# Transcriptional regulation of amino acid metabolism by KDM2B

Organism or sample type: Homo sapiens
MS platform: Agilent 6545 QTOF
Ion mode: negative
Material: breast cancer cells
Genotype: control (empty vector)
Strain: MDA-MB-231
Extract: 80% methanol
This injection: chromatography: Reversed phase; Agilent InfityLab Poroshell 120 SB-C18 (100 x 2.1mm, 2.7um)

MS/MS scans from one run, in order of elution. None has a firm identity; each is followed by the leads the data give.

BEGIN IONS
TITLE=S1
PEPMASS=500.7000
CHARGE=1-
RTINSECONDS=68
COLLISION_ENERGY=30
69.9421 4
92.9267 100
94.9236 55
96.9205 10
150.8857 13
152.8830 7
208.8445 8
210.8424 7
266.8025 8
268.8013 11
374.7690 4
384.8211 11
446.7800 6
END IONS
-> Likely inorganic or metal-containing ion. (p = 0.80)

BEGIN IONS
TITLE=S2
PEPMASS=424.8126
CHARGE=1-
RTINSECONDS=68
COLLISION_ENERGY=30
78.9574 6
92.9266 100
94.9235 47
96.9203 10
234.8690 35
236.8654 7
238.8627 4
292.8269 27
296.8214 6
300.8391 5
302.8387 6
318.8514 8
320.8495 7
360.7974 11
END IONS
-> Likely inorganic or metal-containing ion. (p = 0.65)

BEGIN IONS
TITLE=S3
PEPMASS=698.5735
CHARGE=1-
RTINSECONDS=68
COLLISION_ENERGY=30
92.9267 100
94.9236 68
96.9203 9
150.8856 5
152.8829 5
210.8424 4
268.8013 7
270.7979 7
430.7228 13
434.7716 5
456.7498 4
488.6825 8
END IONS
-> Likely inorganic or metal-containing ion. (p = 0.65)
